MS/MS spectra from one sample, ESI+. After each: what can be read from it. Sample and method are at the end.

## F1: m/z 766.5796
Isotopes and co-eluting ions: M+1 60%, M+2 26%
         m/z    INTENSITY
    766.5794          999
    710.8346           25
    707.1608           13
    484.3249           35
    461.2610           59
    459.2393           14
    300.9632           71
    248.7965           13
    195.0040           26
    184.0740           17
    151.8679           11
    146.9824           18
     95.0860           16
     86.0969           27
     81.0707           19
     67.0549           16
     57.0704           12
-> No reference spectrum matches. No confident formula. Fragments with one fitting formula: 95.0860 C7H11+, 86.0969 C5H12N+, 81.0707 C6H9+, 67.0549 C5H7+, 57.0704 C4H9+. RT 11.3 min. CE 40.

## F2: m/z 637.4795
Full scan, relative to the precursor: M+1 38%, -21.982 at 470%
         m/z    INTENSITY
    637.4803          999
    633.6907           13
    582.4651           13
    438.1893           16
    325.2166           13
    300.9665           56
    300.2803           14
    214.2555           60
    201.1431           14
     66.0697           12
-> Ion formula C39H66NaO5+; adduct and structure open. This ion alone may not settle the call. RT 11.3 min. CE 40.

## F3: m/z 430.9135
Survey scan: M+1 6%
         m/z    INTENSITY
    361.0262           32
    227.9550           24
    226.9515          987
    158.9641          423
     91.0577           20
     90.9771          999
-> Reads as inorganic or metal-containing ion. (p = 0.80). RT 11.3 min. CE 40.

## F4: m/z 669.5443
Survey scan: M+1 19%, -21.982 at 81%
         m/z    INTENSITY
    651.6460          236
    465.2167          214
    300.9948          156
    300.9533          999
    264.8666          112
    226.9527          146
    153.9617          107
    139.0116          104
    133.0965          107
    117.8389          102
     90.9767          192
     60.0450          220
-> Reads as inorganic or metal-containing ion. (p = 0.65). RT 11.3 min. CE 40.

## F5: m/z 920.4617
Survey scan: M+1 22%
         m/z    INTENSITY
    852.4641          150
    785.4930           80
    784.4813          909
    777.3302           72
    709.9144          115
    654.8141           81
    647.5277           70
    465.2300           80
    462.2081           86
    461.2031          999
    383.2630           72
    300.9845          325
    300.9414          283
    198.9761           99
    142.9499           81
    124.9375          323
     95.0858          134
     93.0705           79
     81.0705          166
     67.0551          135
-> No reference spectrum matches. No confident formula. Fragments with one fitting formula: 95.0858 C7H11+, 93.0705 C7H9+, 81.0705 C6H9+, 67.0551 C5H7+. RT 11.3 min. CE 40.

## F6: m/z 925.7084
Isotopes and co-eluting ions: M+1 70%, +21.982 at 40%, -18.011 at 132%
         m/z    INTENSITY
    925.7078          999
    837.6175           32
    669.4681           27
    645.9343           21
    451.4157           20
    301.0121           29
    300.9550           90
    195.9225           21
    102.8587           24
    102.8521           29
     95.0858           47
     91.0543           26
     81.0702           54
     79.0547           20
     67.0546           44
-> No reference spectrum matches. No confident formula. Fragments with one fitting formula: 95.0858 C7H11+, 91.0543 C7H7+, 81.0702 C6H9+, 79.0547 C6H7+, 67.0546 C5H7+. Commonly read as 91.0543 (benzyl or tropylium), though other structures fit. RT 11.4 min. CE 40.

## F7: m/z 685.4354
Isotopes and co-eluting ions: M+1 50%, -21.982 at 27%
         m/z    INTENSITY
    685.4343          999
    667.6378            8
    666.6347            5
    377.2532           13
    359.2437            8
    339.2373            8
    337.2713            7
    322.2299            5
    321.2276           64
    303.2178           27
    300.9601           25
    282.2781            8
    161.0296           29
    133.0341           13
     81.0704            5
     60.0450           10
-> Ion formula C42H63NaO4P+; adduct and structure open. This ion alone may not settle the call. RT 11.4 min. CE 40.

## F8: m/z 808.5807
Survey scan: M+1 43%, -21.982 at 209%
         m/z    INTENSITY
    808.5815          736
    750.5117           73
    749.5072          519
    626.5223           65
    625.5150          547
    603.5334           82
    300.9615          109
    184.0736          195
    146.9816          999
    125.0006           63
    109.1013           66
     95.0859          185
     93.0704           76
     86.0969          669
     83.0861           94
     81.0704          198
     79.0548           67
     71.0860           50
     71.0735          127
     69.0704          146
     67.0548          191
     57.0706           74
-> Tentative composition C44H84NNaO8P+. Likely class: Glycerophospholipids. (p = 0.77). RT 11.4 min. CE 40.
Peaks:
m/z 808.5815 precursor
m/z 146.9816 C2H5NaO4P+
m/z 109.1013 C8H13+
m/z 95.0859 C7H11+
m/z 93.0704 C7H9+
m/z 86.0969 C5H12N+
m/z 83.0861 C6H11+
m/z 81.0704 C6H9+
m/z 79.0548 C6H7+
m/z 71.0860 C5H11+
m/z 69.0704 C5H9+
m/z 67.0548 C5H7+
m/z 57.0706 C4H9+

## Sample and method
Species: Triticum aestivum
Mass spectrometer: Thermo Q Exactive HF-X Orbitrap
Sample metadata: strain: Zhoumai 22; extract: 80% methanol; material: grain; method: positive polarity, C18; sample source: wheat grains; chromatography: Reversed phase; Thermo Hypersil GOLD C18 (100 x 2.1mm, 1.9um)
Project: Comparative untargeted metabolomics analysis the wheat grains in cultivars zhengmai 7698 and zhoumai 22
